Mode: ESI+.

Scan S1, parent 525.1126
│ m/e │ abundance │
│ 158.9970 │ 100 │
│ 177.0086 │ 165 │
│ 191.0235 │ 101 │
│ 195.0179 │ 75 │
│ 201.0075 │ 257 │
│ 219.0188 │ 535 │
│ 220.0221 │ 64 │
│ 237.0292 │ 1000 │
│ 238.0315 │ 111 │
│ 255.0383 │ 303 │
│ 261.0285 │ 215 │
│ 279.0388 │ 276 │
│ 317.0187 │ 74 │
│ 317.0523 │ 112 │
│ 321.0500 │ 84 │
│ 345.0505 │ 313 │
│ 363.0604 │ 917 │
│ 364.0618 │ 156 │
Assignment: Precursor loses C6H10O5 to 363.0604, C12H20O10 to 201.0075. Retention time: 0.6 min.

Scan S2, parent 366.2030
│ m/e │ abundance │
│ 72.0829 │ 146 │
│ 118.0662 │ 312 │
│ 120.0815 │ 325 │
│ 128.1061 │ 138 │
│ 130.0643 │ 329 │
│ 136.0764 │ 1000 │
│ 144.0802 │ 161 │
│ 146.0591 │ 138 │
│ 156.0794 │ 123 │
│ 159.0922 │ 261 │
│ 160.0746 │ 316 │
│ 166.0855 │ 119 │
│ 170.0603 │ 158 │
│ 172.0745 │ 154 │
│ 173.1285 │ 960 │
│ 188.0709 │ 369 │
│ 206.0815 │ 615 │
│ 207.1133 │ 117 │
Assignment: C18H28N3O5+; most likely C18H27N3O5 as [M+H]+. No structure assigned. Retention time: 3.2 min.
Peaks:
207.1133: C11H15N2O2+
206.0815: C11H12NO3+
188.0709: C11H10NO2+
173.1285: C8H17N2O2+
170.0603: C11H8NO+
159.0922: C10H11N2+
144.0802: C10H10N+
136.0764: C8H10NO+
120.0815: C8H10N+
118.0662: C8H8N+

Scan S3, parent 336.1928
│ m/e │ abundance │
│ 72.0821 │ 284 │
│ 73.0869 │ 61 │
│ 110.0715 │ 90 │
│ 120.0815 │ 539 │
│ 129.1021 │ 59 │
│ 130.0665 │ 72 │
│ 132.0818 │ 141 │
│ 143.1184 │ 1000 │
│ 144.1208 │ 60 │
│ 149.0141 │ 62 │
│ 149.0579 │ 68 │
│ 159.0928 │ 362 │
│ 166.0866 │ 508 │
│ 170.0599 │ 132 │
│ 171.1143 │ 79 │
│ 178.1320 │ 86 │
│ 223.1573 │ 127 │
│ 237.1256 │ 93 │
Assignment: [M+H]+ of C17H25N3O4; a weak lead is Ala-Val-Phe, CC(N)C(=O)NC(C(=O)NC(Cc1ccccc1)C(=O)O)C(C)C or something close to it. Likely class: Polypeptides. Retention time: 3.3 min.
Chance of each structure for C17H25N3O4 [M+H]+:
Ala-Val-Phe, CC(N)C(=O)NC(C(=O)NC(Cc1ccccc1)C(=O)O)C(C)C, p=0.24
Val-Ala-Phe, CC(NC(=O)C(N)C(C)C)C(=O)NC(Cc1ccccc1)C(=O)O, p=0.07
none of these, p=0.69
Peaks:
223.1573: C13H21NO2+•
170.0599: C11H8NO+
166.0866: C9H12NO2+
159.0928: C10H11N2+
143.1184: C7H15N2O+
132.0818: C9H10N+
129.1021: C6H13N2O+
120.0815: C8H10N+
110.0715: C5H8N3+

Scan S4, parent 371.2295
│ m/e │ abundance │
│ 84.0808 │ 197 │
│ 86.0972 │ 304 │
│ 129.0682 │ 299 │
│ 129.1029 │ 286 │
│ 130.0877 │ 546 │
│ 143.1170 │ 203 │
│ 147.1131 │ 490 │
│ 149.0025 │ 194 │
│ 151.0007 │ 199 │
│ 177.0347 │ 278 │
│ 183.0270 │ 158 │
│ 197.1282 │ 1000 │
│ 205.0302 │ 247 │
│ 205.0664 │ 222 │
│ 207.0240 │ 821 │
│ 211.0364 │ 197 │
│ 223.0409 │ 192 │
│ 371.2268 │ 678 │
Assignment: By mass alone: 147.1131 C6H15N2O2+, 129.1029 C6H13N2O+, 86.0972 C5H12N+, 84.0808 C5H10N+. Possible markers: 86.0972 (leucine or isoleucine immonium), 84.0808 (lysine or pipecolate immonium). Retention time: 0.7 min.

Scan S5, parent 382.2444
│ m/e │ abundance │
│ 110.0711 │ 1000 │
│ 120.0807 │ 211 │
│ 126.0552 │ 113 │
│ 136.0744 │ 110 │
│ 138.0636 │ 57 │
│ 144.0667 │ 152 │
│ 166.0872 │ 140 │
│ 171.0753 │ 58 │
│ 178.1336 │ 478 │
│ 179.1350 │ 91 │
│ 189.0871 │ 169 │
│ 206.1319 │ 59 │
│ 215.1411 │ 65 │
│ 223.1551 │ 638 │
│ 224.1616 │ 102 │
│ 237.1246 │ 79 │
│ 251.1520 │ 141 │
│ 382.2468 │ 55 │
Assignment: [M+H]+ of C18H31N5O4; a weak lead is CCC(C)C(NC(=O)C(NC(=O)C(N)Cc1cnc[nH]1)C(C)CC)C(=O)O or something close to it. Likely class: Polypeptides. Retention time: 1.5 min.
Chance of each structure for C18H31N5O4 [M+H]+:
CC(C)CC(NC(=O)C(CC(C)C)NC(=O)C(N)Cc1cnc[nH]1)C(=O)O, p=0.16
CCC(C)C(NC(=O)C(CC(C)C)NC(=O)C(N)Cc1cnc[nH]1)C(=O)O, p=0.08
CCC(C)C(NC(=O)C(NC(=O)C(N)Cc1cnc[nH]1)C(C)CC)C(=O)O, p=0.08
CCC(C)C(NC(=O)C(N)Cc1cnc[nH]1)C(=O)NC(CC(C)C)C(=O)O, p=0.06
none of these, p=0.62
Peaks:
382.2468: precursor
251.1520: C14H21NO3+•
237.1246: C12H17N2O3+
224.1616: C8H22N3O4+
223.1551: C11H19N4O+
189.0871: C7H13N2O4+
178.1336: C10H16N3+
166.0872: C9H12NO2+
144.0667: C6H10NO3+
136.0744: C6H8N4+•
126.0552: C6H8NO2+
120.0807: C8H10N+
110.0711: C5H8N3+

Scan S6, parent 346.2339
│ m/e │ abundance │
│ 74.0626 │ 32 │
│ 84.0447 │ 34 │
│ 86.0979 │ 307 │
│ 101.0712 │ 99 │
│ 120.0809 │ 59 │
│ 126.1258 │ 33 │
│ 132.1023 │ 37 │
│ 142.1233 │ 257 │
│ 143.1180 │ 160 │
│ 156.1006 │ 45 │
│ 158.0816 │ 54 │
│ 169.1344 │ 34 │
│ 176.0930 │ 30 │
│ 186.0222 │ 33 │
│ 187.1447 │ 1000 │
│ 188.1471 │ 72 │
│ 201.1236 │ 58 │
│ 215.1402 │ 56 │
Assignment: [M+H]+ of C16H31N3O5; a weak lead is Thr-Leu-Ile, CCC(C)C(NC(=O)C(CC(C)C)NC(=O)C(N)C(C)O)C(=O)O or something close to it. Likely class: Polypeptides. Retention time: 3.4 min.
Chance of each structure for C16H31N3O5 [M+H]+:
Thr-Ile-Leu, CCC(C)C(NC(=O)C(N)C(C)O)C(=O)NC(CC(C)C)C(=O)O, p=0.10
Thr-Ile-Ile, CCC(C)C(NC(=O)C(NC(=O)C(N)C(C)O)C(C)CC)C(=O)O, p=0.08
Thr-Leu-Ile, CCC(C)C(NC(=O)C(CC(C)C)NC(=O)C(N)C(C)O)C(=O)O, p=0.05
Thr-Leu-Leu, CC(C)CC(NC(=O)C(CC(C)C)NC(=O)C(N)C(C)O)C(=O)O, p=0.04
none of these, p=0.73
Peaks:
215.1402: C10H19N2O3+
201.1236: C9H17N2O3+
187.1447: C9H19N2O2+
158.0816: C7H12NO3+
143.1180: C7H15N2O+
142.1233: C8H16NO+
120.0809: C8H10N+
101.0712: C4H9N2O+

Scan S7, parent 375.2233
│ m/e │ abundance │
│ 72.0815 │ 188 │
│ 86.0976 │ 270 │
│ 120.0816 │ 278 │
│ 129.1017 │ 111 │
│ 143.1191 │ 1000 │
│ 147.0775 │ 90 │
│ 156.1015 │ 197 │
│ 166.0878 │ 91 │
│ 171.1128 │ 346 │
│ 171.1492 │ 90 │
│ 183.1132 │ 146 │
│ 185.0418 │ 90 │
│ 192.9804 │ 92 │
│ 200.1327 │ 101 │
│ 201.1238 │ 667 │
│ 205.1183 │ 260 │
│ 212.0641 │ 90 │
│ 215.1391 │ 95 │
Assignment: By mass alone: 171.1492 C9H19N2O+, 171.1128 C8H15N2O2+, 72.0815 C4H10N+. Retention time: 0.6 min.

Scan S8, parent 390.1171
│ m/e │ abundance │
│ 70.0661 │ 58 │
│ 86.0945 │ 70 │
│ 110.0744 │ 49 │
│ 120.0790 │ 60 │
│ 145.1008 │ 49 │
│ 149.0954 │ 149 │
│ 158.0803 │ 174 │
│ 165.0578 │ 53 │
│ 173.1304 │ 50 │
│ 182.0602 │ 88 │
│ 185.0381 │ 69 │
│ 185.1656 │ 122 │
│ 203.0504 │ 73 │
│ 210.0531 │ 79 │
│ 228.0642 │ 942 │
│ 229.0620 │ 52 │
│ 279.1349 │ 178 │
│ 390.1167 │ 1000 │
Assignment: C17H21NNaO8+; most likely C17H21NO8 as [M+Na]+. No structure assigned. A better scan would help confirm this. Retention time: 3.3 min.
Peaks:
390.1167: precursor
228.0642: C11H11NNaO3+
210.0531: C11H9NNaO2+
182.0602: C12H8NO+
145.1008: C11H13+
120.0790: C6H11NNa+
70.0661: C4H8N+

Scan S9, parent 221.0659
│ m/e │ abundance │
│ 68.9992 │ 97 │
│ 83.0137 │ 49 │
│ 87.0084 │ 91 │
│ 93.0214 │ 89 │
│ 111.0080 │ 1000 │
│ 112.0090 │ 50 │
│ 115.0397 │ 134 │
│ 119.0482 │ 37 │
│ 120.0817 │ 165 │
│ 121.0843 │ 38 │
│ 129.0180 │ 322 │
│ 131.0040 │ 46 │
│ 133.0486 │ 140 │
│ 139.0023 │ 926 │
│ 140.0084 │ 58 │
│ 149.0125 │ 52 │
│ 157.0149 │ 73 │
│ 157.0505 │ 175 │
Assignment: Precursor loses CH2O2 + H2O to 157.0505. Candidate ion formulas, none certain: C8H13O7+ 0.74. If right, neutral C8H12O7, [M+H]+. If C8H13O7+: main product ions: 157.0505 C7H9O4+, 129.0180 C5H5O4+, 115.0397 C5H7O3+, 111.0080 C5H3O3+, 87.0084 C3H3O3+, 83.0137 C4H3O2+. Retention time: 0.9 min.

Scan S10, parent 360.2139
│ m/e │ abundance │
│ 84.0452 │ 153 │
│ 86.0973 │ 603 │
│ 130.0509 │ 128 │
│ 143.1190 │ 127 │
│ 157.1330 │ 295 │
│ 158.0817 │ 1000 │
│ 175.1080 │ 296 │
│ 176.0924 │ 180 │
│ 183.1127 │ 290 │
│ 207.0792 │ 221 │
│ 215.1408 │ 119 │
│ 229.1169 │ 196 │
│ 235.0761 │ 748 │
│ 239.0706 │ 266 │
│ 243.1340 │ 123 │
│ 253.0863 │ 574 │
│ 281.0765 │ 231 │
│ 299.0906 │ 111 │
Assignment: Ion formula probably C16H30N3O6+. Retention time: 3.1 min.
Chance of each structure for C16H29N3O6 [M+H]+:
Leu-Glu-Val, CC(C)CC(N)C(=O)NC(CCC(=O)O)C(=O)NC(C(=O)O)C(C)C, p=0.10
CC(=O)NC(CO)C(=O)NC(CC(C)C)C(=O)NC(C(=O)O)C(C)C, p=0.09
Ile-Glu-Val, CCC(C)C(N)C(=O)NC(CCC(=O)O)C(=O)NC(C(=O)O)C(C)C, p=0.06
CCCC(NC(=O)C(CC(C)C)NC(=O)CCC(N)C(=O)O)C(=O)O, p=0.06
Glu-Ile-Val, CCC(C)C(NC(=O)C(N)CCC(=O)O)C(=O)NC(C(=O)O)C(C)C, p=0.04
none of these, p=0.65
Peaks:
243.1340: C11H19N2O4+
183.1127: C9H15N2O2+
176.0924: C7H14NO4+
175.1080: C7H15N2O3+
158.0817: C7H12NO3+
157.1330: C8H17N2O+
143.1190: C7H15N2O+
130.0509: C5H8NO3+
86.0973: C5H12N+
84.0452: C4H6NO+

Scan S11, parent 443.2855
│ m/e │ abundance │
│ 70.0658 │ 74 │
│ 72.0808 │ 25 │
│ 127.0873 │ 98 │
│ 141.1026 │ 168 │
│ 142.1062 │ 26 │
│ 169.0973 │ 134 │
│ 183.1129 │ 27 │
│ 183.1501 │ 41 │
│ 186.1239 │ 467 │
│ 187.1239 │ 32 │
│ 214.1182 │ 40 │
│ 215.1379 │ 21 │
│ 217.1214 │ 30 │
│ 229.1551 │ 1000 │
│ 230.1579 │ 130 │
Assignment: Ion formula probably C21H39N4O6+. A better scan would help confirm this. Retention time: 3.4 min.
Peaks:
229.1551: C11H21N2O3+
186.1239: C8H16N3O2+
183.1501: C10H19N2O+
169.0973: C8H13N2O2+
141.1026: C7H13N2O+
127.0873: C6H11N2O+
70.0658: C4H8N+

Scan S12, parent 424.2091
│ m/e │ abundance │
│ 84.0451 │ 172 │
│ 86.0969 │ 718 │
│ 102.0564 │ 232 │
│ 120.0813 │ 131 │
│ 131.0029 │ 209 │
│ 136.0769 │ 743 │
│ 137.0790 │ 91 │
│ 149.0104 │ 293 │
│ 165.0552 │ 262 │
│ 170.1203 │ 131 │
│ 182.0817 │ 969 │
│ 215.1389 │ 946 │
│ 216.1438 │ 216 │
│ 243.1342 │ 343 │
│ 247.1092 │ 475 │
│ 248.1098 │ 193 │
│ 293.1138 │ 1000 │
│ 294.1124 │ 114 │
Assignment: [M+H]+ of C20H29N3O7; a weak lead is Ile-Glu-Tyr, CCC(C)C(N)C(=O)NC(CCC(=O)O)C(=O)NC(Cc1ccc(O)cc1)C(=O)O or something close to it. Likely class: Polypeptides. Retention time: 2.9 min.
Chance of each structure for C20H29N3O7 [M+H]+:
Ile-Glu-Tyr, CCC(C)C(N)C(=O)NC(CCC(=O)O)C(=O)NC(Cc1ccc(O)cc1)C(=O)O, p=0.19
Leu-Glu-Tyr, CC(C)CC(N)C(=O)NC(CCC(=O)O)C(=O)NC(Cc1ccc(O)cc1)C(=O)O, p=0.06
none of these, p=0.75
Peaks:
294.1124: C18H16NO3+
293.1138: C14H17N2O5+
247.1092: C13H15N2O3+
243.1342: C11H19N2O4+
215.1389: C10H19N2O3+
182.0817: C9H12NO3+
165.0552: C9H9O3+
136.0769: C8H10NO+
120.0813: C8H10N+
86.0969: C5H12N+
84.0451: C4H6NO+

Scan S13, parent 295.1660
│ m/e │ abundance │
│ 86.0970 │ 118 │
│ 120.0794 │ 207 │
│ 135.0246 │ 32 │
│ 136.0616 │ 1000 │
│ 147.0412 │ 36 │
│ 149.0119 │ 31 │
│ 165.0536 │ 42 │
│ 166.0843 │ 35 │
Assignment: Ion formula probably C15H23N2O4+. This spectrum alone may not be enough to confirm it. Retention time: 1.2 min.
Peaks:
136.0616: C4H10NO4+
86.0970: C5H12N+

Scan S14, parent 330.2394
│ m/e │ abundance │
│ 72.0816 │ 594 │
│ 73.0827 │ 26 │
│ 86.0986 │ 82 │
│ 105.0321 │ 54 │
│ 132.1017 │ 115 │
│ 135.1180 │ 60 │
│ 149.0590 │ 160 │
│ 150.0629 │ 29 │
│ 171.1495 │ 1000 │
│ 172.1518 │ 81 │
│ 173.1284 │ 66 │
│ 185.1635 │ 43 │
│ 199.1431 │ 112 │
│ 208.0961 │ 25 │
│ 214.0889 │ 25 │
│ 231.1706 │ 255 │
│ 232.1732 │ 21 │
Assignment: C16H32N3O4+; most likely C16H31N3O4 as [M+H]+. No structure assigned. Retention time: 3.3 min.
Chance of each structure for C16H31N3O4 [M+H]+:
Val-Val-Leu, CC(C)CC(NC(=O)C(NC(=O)C(N)C(C)C)C(C)C)C(=O)O, p=0.29
Val-Val-Ile, CCC(C)C(NC(=O)C(NC(=O)C(N)C(C)C)C(C)C)C(=O)O, p=0.18
none of these, p=0.53
Peaks:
231.1706: C11H23N2O3+ loss of C5H9NO
173.1284: C8H17N2O2+
171.1495: C9H19N2O+
149.0590: C7H7N3O+•
135.1180: C10H15+
132.1017: C6H14NO2+
72.0816: C4H10N+

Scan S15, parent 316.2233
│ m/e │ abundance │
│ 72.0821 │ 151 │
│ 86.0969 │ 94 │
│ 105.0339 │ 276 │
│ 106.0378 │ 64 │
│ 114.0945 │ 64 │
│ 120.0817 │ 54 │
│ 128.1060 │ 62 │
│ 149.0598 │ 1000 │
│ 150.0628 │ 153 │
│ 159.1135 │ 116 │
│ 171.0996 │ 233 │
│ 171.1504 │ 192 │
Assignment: Ion formula probably C15H30N3O4+. Retention time: 2.1 min.
Chance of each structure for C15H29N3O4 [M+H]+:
CC(C)C(N)C(=O)NC(C(=O)NC(C(=O)O)C(C)C)C(C)C, p=0.37
none of these, p=0.63
Peaks:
171.1504: C9H19N2O+
159.1135: C7H15N2O2+
149.0598: C9H9O2+
120.0817: C8H10N+
105.0339: C7H5O+
86.0969: C5H12N+

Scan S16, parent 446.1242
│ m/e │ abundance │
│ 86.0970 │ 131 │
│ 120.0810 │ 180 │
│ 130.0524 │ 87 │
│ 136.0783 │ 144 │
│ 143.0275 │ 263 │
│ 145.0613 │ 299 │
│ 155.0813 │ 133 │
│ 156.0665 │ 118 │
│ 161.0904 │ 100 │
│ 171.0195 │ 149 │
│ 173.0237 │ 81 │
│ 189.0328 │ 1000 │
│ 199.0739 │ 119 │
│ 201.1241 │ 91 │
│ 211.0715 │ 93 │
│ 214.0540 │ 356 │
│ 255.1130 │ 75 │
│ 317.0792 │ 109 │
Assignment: By mass alone: 145.0613 C5H9N2O3+, 120.0810 C8H10N+, 86.0970 C5H12N+. Possible markers: 120.0810 (phenylalanine immonium). Retention time: 2.9 min.

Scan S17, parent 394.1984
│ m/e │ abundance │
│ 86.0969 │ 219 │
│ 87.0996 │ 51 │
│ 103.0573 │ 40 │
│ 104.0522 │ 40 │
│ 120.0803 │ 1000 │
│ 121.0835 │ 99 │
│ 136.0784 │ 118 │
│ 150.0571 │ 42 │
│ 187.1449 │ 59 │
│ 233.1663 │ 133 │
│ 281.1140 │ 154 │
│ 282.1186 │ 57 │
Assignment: C19H28N3O6+; most likely C19H27N3O6 as [M+H]+. No structure assigned. Retention time: 2.9 min.
Chance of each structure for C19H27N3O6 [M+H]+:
Leu-Phe-Asp, CC(C)CC(N)C(=O)NC(Cc1ccccc1)C(=O)NC(CC(=O)O)C(=O)O, p=0.18
Ile-Phe-Asp, CCC(C)C(N)C(=O)NC(Cc1ccccc1)C(=O)NC(CC(=O)O)C(=O)O, p=0.05
none of these, p=0.77
Peaks:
281.1140: C13H17N2O5+
233.1663: C14H21N2O+
187.1449: C9H19N2O2+
120.0803: C8H10N+
86.0969: C5H12N+

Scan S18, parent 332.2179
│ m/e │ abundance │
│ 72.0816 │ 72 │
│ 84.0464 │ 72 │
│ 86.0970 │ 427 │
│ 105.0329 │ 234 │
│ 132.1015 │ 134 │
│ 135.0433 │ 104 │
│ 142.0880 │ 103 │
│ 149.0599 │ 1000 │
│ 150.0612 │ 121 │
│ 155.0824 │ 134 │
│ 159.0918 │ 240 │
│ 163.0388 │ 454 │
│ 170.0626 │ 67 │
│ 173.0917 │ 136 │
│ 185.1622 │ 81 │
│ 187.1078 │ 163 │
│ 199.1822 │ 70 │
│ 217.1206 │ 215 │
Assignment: Ion formula probably C15H30N3O5+. A better scan would help confirm this. Retention time: 0.9 min.
Peaks:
217.1206: C12H15N3O+•
187.1078: C8H15N2O3+
173.0917: C7H13N2O3+
163.0388: C9H7O3+
159.0918: C10H11N2+
155.0824: C7H11N2O2+
149.0599: C9H9O2+
135.0433: C6H5N3O+•
132.1015: C6H14NO2+
105.0329: C7H5O+
86.0970: C5H12N+
72.0816: C4H10N+

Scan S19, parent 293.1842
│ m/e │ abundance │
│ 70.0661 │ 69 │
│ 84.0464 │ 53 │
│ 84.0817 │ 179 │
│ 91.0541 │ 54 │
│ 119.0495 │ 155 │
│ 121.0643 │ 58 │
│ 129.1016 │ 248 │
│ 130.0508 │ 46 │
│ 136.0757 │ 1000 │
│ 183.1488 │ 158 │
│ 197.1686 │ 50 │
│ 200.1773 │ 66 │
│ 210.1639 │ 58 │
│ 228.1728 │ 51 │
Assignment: By mass alone: 136.0757 C8H10NO+, 91.0541 C7H7+. Possible markers: 136.0757 (tyrosine immonium). Retention time: 2.1 min.

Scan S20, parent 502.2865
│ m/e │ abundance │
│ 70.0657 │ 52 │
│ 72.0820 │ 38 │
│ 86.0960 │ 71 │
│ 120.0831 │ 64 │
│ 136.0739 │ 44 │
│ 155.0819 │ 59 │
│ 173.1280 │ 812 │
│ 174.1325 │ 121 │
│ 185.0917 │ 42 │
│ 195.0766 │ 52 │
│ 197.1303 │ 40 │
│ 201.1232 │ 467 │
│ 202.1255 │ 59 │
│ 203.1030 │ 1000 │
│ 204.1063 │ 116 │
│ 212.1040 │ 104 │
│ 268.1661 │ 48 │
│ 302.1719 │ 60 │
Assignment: By mass alone: 155.0819 C7H11N2O2+, 70.0657 C4H8N+. Retention time: 3.2 min.

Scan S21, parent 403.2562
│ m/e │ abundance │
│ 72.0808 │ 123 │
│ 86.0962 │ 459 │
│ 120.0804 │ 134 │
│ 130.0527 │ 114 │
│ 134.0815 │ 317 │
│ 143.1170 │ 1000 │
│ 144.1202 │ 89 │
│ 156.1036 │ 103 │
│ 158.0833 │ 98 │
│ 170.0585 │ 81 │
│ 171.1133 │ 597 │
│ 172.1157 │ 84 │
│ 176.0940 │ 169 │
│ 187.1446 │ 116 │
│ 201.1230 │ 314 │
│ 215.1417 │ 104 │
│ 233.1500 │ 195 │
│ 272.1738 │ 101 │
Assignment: C18H35N4O6+; most likely C18H34N4O6 as [M+H]+. No structure assigned. Retention time: 3.2 min.
Peaks:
233.1500: C10H21N2O4+
215.1417: C13H17N3+•
201.1230: C9H17N2O3+
187.1446: C9H19N2O2+
176.0940: C10H12N2O+•
171.1133: C8H15N2O2+
134.0815: C5H12NO3+
130.0527: C8H6N2+•
120.0804: C8H10N+
86.0962: C5H12N+
72.0808: C4H10N+

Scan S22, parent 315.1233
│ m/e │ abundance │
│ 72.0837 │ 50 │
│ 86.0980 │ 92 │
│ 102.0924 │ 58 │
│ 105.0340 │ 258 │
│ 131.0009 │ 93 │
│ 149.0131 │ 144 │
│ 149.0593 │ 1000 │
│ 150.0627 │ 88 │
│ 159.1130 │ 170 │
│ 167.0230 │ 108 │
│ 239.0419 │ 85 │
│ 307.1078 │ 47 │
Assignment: [M+H]+ of C18H18O5; best candidate, uncertain: Diethylene glycol dibenzoate, O=C(OCCOCCOC(=O)c1ccccc1)c1ccccc1. Retention time: 2.3 min.
Chance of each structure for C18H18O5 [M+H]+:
Diethylene glycol dibenzoate, O=C(OCCOCCOC(=O)c1ccccc1)c1ccccc1, p=0.67
none of these, p=0.33
Peaks:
149.0593: C9H9O2+
105.0340: C7H5O+

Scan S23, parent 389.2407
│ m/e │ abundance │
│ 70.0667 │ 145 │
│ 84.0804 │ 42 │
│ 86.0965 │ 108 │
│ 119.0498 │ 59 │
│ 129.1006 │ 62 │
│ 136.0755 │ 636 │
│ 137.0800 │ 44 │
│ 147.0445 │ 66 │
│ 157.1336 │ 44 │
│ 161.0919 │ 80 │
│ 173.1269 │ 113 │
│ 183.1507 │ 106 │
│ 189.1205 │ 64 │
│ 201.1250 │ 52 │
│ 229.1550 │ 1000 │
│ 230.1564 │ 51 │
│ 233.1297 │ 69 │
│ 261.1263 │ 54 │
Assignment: By mass alone: 161.0919 C6H13N2O3+, 136.0755 C8H10NO+, 86.0965 C5H12N+. Possible markers: 136.0755 (tyrosine immonium). Retention time: 3.4 min.

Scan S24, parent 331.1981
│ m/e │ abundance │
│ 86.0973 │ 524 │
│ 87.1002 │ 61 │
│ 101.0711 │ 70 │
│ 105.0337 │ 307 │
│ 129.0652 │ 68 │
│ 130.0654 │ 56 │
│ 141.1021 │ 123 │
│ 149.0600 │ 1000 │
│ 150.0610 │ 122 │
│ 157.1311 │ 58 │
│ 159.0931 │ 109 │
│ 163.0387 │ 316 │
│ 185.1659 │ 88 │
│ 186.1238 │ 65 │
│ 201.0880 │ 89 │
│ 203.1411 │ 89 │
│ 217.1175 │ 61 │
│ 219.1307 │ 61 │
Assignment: By mass alone: 130.0654 C9H8N+, 101.0711 C4H9N2O+. Retention time: 0.8 min.

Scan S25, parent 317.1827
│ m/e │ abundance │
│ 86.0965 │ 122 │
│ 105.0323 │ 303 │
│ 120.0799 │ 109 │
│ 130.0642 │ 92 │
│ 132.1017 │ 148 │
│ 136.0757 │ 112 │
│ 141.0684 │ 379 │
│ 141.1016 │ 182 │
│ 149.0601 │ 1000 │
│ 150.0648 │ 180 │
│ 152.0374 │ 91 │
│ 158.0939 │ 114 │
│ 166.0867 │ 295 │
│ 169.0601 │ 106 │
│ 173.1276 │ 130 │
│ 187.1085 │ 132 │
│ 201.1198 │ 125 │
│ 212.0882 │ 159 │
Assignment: By mass alone: 166.0867 C9H12NO2+, 136.0757 C8H10NO+, 86.0965 C5H12N+. Retention time: 0.8 min.

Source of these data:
Source given for the study: food metagenome
Instrument: maXis
Method: dilution 1x
Material: sauvignon blanc
Data set: GFOP - subsets - Qemistree
Keywords: food, global foodomics
